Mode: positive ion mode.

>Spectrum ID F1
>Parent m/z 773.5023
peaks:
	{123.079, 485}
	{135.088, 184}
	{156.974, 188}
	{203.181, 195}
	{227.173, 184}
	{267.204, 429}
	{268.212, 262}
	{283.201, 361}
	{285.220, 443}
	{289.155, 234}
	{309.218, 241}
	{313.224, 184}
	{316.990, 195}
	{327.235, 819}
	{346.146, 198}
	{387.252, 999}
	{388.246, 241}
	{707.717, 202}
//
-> Ion formula probably C48H69O8+. Another ion of the same compound would help confirm this. Much of the strong signal is not assigned to this ion. Observed at 5.7 min.

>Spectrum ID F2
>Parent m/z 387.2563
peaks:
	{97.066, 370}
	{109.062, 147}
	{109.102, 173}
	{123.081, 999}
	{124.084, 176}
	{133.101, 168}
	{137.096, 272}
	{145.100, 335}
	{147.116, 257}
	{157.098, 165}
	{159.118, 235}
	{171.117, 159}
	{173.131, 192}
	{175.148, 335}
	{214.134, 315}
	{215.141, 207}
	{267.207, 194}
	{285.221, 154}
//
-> [M+H]+ of C24H34O4; probably Medroxyprogesterone acetate, CC(=O)OC1(C(C)=O)CCC2C3CC(C)C4=CC(=O)CCC4(C)C3CCC21C or a near isomer. Class: Steroids and steroid derivatives. Observed at 5.7 min.
Ranked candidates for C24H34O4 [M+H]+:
  Medroxyprogesterone acetate, CC(=O)OC1(C(C)=O)CCC2C3CC(C)C4=CC(=O)CCC4(C)C3CCC21C 26%
  CC(=O)OC1(C(C)=O)CCC2C3C(C)C(C)=C4CC(=O)CCC4C3CCC21C 16%
  CC(=O)OC1(C(C)=O)CCC2C3CC(C)(C)C4=CC(=O)CCC4C3CCC21C 6%
  CC(=O)OC1(C(C)=O)CCC2C3CC(C)C4=CC(=O)CCC4C3C(C)CC21C 6%
  CC(=O)OC1(C(C)=O)CC(C)C2C3CC(C)C4=CC(=O)CCC4C3CCC21C 3%
  not listed 43%
Peak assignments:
  m/z 285.221 C20H29O+
  m/z 267.207 C20H27+
  m/z 215.141 C15H19O+
  m/z 175.148 C13H19+
  m/z 173.131 C13H17+
  m/z 171.117 C13H15+
  m/z 159.118 C12H15+
  m/z 147.116 C11H15+
  m/z 145.100 C11H13+
  m/z 137.096 C9H13O+
  m/z 133.101 C10H13+
  m/z 123.081 C8H11O+
  m/z 109.102 C8H13+
  m/z 97.066 C6H9O+

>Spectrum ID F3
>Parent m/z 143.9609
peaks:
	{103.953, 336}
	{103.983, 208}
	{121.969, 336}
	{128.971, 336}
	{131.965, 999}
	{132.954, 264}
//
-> Reads as inorganic or metal-containing ion. Observed at 9.3 min.

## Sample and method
Instrument: maXis
Extract: methanol
Dose: 10 µM
Run type: standard
Study: NIH Pharmacologically Active Library
Repository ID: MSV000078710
